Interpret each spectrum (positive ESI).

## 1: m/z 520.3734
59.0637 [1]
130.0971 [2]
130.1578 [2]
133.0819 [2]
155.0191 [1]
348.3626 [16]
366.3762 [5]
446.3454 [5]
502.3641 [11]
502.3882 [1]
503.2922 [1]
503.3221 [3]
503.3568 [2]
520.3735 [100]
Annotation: Likely the lipid LPE O-22:2 (C27H54NO6P, [M+H]+). A better scan would help confirm this. tR 3.9 min.
Peaks: 348.3626 = C24H46N+; 502.3641 = C27H53NO5P+ (loss of H2O); 520.3735 = C27H55NO6P+ (precursor)

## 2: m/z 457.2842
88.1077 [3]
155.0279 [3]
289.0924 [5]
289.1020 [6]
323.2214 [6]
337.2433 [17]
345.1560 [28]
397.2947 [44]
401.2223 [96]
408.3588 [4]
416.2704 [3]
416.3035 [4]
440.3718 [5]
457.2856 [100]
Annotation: Tentative composition C28H42O3P+. A better scan would help confirm this. tR 3.8 min.
Ranked candidates for C28H41O3P [M+H]+: CC(C)(C)c1cc(C(C)(C)C)c2op(O)oc3c(C(C)(C)C)cc(C(C)(C)C)cc3c2c1, p=15%; none of these, p=85%
Peaks: 401.2223 = C24H34O3P+ (loss of C4H8); 457.2856 = C28H42O3P+ (precursor)

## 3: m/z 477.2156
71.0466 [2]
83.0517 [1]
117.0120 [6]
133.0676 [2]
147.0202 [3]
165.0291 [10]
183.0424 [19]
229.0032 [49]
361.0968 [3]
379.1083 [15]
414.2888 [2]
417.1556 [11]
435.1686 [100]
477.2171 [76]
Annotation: Tentative composition C22H39O7P2+. Likely class: Benzene and substituted derivatives. tR 4.0 min.
Peaks: 229.0032 = C5H11O6P2+; 379.1083 = C15H25O7P2+ (loss of C7H14); 435.1686 = C19H33O7P2+ (loss of C3H6); 477.2171 = C22H39O7P2+ (precursor)

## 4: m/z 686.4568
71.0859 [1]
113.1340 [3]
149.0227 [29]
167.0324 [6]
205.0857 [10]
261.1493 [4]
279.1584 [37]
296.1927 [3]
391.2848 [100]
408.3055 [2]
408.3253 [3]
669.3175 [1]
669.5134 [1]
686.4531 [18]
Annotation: Tentative composition C40H64NO8+. Another ion of the same compound would help confirm this. tR 3.6 min.
Peaks: 149.0227 = C8H5O3+; 205.0857 = C12H13O3+; 279.1584 = C16H23O4+; 391.2848 = C24H39O4+

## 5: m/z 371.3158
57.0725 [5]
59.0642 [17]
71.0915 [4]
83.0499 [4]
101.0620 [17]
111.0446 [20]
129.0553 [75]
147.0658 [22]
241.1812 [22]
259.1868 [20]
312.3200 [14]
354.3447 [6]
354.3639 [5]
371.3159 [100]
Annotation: [M+H]+ of C22H42O4; best candidate, uncertain: Di(2-ethylhexyl) adipate, CCCCC(CC)COC(=O)CCCCC(=O)OCC(CC)CCCC. A better scan would help confirm this. tR 4.0 min.
Ranked candidates for C22H42O4 [M+H]+: Di(2-ethylhexyl) adipate, CCCCC(CC)COC(=O)CCCCC(=O)OCC(CC)CCCC, p=50%; Dioctyl adipate, CCCCCCCCOC(=O)CCCCC(=O)OCCCCCCCC, p=11%; none of these, p=39%
Peaks: 83.0499 = C5H7O+; 111.0446 = C6H7O2+; 129.0553 = C6H9O3+; 147.0658 = C6H11O4+; 241.1812 = C14H25O3+; 371.3159 = C22H43O4+ (precursor)

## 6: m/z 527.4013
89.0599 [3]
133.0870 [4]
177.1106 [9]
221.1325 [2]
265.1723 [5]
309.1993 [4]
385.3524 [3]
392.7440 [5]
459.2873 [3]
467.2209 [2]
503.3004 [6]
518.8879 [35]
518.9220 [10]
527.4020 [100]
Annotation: Small ions: 133.0870 C6H13O3+, 89.0599 C4H9O2+. No formula scored well. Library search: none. tR 3.7 min.

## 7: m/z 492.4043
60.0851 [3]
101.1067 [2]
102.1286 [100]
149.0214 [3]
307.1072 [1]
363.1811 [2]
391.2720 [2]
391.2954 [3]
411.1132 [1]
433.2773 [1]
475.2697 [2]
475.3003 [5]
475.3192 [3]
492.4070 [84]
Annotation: Tentative composition C30H54NO4+. A better scan would help confirm this. tR 4.0 min.
Peaks: 102.1286 = C6H16N+; 492.4070 = C30H54NO4+ (precursor)

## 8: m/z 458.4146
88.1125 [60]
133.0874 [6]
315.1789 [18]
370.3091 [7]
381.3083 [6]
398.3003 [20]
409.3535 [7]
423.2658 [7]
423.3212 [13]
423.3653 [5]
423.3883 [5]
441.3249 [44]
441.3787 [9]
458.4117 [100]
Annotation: Small ions: 88.1125 C5H14N+. No formula scored well. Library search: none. tR 4.0 min.

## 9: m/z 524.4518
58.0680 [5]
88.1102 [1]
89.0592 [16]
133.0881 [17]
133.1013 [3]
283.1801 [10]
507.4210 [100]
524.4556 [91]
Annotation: Tentative composition C28H62NO7+. A better scan would help confirm this. tR 3.5 min.

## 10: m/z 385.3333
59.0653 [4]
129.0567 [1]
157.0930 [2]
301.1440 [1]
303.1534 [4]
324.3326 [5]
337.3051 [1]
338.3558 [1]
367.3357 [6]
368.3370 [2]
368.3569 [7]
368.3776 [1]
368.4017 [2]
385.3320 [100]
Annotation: No formula scored well. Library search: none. tR 3.5 min.

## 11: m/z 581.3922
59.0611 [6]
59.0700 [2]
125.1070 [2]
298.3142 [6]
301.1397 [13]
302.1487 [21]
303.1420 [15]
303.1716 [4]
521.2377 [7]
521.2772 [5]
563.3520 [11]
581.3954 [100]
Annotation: Small ions: 125.1070 C7H13N2+, 59.0611 C2H7N2+. No formula scored well. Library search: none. tR 3.7 min.

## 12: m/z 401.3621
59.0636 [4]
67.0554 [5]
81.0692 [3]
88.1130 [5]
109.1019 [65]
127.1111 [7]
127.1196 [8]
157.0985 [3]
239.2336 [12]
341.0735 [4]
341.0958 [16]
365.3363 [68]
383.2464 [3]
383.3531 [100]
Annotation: Tentative composition C24H49O4+. Another ion of the same compound would help confirm this. tR 3.7 min.
Peaks: 67.0554 = C5H7+; 109.1019 = C8H13+; 127.1111 = C8H15O+; 383.3531 = C24H47O3+ (loss of H2O)

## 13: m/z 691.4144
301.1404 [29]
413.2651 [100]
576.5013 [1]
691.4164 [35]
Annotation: Tentative composition C40H60NaO8+. A better scan would help confirm this. tR 4.0 min.
Peaks: 301.1404 = C16H22NaO4+; 413.2651 = C24H38NaO4+; 691.4164 = C40H60NaO8+ (precursor)

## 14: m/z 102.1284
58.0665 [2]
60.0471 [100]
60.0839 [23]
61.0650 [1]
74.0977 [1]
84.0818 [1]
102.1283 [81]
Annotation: Tentative composition C6H16N+. tR 3.7 min.

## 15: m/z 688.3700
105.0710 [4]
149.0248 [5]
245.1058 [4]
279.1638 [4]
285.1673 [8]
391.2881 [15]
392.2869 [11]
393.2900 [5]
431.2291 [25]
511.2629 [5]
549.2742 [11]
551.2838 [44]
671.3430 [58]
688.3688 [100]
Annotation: Losses from the precursor: NH3 to 671.3430. Small ions: 105.0710 C8H9+. No formula scored well. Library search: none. tR 3.6 min.

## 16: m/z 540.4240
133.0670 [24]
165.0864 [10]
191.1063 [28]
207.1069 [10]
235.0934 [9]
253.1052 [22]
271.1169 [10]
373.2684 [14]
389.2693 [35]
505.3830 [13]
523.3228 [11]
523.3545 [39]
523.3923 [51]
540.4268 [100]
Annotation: Tentative composition C31H58NO6+. tR 3.7 min.

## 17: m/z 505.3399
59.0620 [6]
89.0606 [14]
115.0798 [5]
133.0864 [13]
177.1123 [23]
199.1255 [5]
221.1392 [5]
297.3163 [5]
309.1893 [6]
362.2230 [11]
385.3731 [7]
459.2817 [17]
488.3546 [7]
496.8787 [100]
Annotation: Small ions: 133.0864 C6H13O3+, 89.0606 C4H9O2+. No formula scored well. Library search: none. tR 3.8 min.

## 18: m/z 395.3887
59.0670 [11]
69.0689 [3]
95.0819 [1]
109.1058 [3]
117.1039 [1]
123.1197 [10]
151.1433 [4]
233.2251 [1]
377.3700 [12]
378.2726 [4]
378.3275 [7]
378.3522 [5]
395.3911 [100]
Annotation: Tentative composition C26H51O2+. A better scan would help confirm this. tR 3.8 min.

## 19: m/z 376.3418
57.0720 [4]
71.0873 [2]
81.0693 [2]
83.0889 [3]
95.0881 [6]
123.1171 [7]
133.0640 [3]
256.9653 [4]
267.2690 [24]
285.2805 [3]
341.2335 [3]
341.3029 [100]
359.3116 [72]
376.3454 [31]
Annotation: The ion is C21H46NO4+. A better scan would help confirm this. tR 3.7 min.

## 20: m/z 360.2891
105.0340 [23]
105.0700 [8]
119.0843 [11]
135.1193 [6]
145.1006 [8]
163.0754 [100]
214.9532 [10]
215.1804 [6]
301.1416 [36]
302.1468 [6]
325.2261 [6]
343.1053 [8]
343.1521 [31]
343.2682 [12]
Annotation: Tentative composition C23H38NO2+. A better scan would help confirm this. tR 3.8 min.
Peaks: 105.0340 = C7H5O+; 105.0700 = C8H9+; 145.1006 = C11H13+; 163.0754 = C10H11O2+; 215.1804 = C16H23+

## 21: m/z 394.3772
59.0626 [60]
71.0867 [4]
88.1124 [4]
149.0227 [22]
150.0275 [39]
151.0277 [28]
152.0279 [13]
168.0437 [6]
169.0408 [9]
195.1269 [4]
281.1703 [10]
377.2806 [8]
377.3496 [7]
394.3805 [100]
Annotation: Small ions: 88.1124 C5H14N+, 71.0867 C5H11+. No formula scored well. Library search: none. tR 3.8 min.

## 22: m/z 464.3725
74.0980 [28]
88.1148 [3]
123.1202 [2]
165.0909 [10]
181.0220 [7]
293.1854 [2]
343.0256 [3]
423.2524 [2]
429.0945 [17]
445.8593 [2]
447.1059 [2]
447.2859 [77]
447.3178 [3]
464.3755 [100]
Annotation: Tentative composition C28H50NO4+. A better scan would help confirm this. tR 3.6 min.

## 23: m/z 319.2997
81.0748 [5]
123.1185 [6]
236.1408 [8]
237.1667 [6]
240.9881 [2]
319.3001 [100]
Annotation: Tentative composition C22H39O+. A better scan would help confirm this. tR 3.9 min.

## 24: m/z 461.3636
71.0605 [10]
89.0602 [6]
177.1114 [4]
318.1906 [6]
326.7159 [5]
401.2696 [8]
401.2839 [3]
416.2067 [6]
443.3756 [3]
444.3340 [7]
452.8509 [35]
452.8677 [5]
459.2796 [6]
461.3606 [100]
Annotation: Small ions: 89.0602 C4H9O2+, 71.0605 C3H7N2+. Commonly read as 89.0602 (polyethylene glycol unit), though other structures fit. No formula scored well. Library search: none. tR 3.9 min.

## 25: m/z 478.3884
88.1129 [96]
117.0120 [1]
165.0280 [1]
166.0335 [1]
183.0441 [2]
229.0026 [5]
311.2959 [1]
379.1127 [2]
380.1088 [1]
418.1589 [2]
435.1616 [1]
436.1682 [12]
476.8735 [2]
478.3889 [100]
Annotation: Tentative composition C29H52NO4+. A better scan would help confirm this. tR 3.9 min.
Peaks: 88.1129 = C5H14N+; 478.3889 = C29H52NO4+ (precursor)

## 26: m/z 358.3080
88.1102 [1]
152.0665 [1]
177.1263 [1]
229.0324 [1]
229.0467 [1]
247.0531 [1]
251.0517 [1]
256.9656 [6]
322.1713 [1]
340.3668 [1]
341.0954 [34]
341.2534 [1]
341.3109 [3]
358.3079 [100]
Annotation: Tentative composition C22H41NNaO+. Another ion of the same compound would help confirm this. tR 3.9 min.

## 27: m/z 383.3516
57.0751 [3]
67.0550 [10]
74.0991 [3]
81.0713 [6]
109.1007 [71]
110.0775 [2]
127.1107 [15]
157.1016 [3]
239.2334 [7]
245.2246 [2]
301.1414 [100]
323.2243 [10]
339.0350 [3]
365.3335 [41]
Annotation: Small ions: 109.1007 C8H13+, 67.0550 C5H7+. No formula scored well. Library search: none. tR 3.6 min.

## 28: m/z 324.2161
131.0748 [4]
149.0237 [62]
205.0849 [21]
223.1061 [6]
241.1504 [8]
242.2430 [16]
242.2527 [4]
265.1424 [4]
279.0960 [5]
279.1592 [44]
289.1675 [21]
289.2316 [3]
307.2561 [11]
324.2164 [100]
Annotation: Tentative composition C18H30NO4+. The call may need more than this one scan. tR 3.7 min.
Ranked candidates for C18H26O4 [M+NH4]+: Dipentyl phthalate, CCCCCOC(=O)c1ccccc1C(=O)OCCCCC, p=28%; none of these, p=72%
Peaks: 149.0237 = C8H5O3+; 265.1424 = C15H21O4+ (loss of C3H9N); 279.1592 = C16H23O4+ (loss of C2H7N); 324.2164 = C18H30NO4+ (precursor)

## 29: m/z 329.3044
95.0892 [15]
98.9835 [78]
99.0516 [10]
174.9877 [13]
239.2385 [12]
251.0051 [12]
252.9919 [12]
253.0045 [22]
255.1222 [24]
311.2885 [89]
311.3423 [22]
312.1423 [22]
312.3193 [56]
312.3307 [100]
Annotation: Tentative composition C20H41O3+. Some main peaks are unassigned, so the spectrum may be mixed. tR 3.9 min.

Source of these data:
Run type: pooled QC
Title: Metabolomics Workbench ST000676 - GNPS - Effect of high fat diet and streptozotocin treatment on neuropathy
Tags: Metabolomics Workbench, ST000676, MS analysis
